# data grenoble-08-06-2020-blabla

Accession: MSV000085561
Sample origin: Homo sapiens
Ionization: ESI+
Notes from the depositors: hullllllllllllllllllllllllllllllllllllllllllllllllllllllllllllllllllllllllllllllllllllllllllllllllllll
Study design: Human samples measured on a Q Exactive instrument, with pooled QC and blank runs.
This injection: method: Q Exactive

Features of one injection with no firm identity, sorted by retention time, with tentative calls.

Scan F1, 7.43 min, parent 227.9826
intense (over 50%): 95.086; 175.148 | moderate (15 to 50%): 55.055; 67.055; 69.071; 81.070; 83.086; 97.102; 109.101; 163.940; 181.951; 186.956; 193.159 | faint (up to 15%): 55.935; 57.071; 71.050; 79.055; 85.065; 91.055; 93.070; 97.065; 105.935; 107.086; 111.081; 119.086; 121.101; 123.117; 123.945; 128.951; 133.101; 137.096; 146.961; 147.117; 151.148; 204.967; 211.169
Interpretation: Likely iron adduct ion: FeC6H8N2O4+. This scan alone may not settle the call.

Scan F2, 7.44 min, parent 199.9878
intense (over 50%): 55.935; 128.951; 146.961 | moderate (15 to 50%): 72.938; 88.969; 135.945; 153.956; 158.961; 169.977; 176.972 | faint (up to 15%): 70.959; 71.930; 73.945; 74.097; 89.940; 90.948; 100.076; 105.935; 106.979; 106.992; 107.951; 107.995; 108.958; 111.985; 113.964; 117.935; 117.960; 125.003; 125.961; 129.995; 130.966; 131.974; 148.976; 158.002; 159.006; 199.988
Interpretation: Reads as inorganic or metal-containing ion.

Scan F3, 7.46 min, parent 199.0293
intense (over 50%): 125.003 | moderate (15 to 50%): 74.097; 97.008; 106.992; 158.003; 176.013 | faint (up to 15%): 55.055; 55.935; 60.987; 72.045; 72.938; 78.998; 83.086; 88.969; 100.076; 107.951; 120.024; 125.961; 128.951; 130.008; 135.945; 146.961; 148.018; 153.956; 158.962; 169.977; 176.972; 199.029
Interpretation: No formula scored well. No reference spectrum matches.

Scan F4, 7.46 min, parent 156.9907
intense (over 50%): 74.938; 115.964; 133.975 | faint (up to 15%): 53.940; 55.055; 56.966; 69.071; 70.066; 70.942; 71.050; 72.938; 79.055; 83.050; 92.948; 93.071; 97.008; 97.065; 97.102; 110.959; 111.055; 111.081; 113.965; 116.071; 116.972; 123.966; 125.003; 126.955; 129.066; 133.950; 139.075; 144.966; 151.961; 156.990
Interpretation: Reads as inorganic or metal-containing ion.

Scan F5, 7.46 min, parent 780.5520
intense (over 50%): 86.097 [C5H12N+]; 184.073; 780.551 [precursor] | moderate (15 to 50%): 125.000 | faint (up to 15%): 56.050; 57.071; 60.082 [C3H10N+]; 67.055; 69.070; 70.066 [C4H8N+]; 71.074; 71.086; 72.081; 81.070; 83.086; 84.045; 84.081 [C5H10N+]; 95.086; 98.984; 104.107; 120.081; 129.102; 146.982 [C2H5NaO4P+]; 718.956; 738.535; 739.364; 743.512; 752.809; 759.699; 762.179; 764.220; 771.914; 774.345; 774.821; 778.782; 779.037
Interpretation: Tentative composition C42H80NNaO8P+. Likely class: Glycerophospholipids. Another ion of the same compound would help confirm this.

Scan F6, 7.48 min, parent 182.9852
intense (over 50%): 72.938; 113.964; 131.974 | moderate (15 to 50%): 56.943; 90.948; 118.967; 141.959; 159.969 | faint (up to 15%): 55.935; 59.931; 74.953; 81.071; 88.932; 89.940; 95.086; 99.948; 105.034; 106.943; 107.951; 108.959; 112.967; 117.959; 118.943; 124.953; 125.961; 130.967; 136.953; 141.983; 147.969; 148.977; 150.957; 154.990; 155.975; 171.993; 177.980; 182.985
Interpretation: Reads as inorganic or metal-containing ion.

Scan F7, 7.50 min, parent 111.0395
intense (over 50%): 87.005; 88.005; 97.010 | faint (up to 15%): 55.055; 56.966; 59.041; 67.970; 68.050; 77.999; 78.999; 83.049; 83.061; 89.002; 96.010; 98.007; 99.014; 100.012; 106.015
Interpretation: No formula scored well. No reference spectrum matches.

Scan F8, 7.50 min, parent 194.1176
intense (over 50%): 135.044 [C8H7O2+ loss of C3H9N]; 194.117 [precursor] | moderate (15 to 50%): 58.066 [C3H8N+ loss of C8H8O2] | faint (up to 15%): 59.074; 70.942; 82.934; 107.049 [C7H7O+ loss of C4H9NO]; 109.959; 111.969; 118.954; 119.962; 129.979; 130.017; 136.025; 137.102; 141.970; 147.957; 148.075; 149.059 [C9H9O2+ loss of C2H7N]; 152.995; 155.975; 170.973; 176.070; 176.152; 185.984
Interpretation: Tentatively (4-carboxyphenyl)methyl-trimethylazanium, C[N+](C)(C)Cc1ccc(C(=O)O)cc1 (C11H16NO2, [M]+).
Candidates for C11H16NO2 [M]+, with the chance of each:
(4-carboxyphenyl)methyl-trimethylazanium, C[N+](C)(C)Cc1ccc(C(=O)O)cc1 0.56
(3-carboxyphenyl)methyl-trimethylazanium, C[N+](C)(C)Cc1cccc(C(=O)O)c1 0.06
other 0.38

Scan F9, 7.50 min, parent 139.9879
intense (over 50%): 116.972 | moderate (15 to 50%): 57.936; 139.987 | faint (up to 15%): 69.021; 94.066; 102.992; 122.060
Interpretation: Reads as inorganic or metal-containing ion.

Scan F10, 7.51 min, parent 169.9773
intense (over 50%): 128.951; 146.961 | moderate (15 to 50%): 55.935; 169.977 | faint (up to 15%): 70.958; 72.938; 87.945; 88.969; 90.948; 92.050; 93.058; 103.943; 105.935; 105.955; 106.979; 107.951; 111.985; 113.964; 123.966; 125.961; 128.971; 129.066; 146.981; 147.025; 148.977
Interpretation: Reads as inorganic or metal-containing ion.

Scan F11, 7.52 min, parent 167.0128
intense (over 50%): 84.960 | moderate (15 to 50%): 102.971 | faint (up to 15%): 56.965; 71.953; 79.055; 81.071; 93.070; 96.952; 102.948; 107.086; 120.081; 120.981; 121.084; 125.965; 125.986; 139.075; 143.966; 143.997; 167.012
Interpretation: Reads as inorganic or metal-containing ion.

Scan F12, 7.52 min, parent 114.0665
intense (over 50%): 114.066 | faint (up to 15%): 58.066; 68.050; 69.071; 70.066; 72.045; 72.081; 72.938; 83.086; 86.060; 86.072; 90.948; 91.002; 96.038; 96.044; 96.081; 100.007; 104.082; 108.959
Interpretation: Tentative composition C4H8N3O+. This spectrum alone may not be enough to confirm it.

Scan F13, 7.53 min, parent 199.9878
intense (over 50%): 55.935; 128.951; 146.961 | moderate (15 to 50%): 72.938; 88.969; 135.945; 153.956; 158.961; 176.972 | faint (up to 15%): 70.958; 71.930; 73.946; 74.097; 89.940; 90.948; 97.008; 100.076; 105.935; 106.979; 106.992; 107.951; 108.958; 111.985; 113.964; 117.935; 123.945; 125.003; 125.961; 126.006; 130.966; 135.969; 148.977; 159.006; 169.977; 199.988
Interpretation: Reads as inorganic or metal-containing ion.

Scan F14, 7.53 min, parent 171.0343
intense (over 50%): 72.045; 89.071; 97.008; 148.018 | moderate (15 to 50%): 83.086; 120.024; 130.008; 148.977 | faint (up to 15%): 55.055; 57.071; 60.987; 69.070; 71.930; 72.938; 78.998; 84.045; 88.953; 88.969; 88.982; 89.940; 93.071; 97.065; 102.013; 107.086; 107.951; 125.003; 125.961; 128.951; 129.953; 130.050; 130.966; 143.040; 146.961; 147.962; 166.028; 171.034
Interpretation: No formula scored well. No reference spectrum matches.

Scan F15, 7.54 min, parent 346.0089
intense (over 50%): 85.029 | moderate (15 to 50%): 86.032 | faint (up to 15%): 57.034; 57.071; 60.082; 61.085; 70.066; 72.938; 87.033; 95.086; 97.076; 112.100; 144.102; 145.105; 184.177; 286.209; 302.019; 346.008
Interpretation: Likely iron adduct ion: FeC10H14N2O8+. This scan alone may not settle the call.
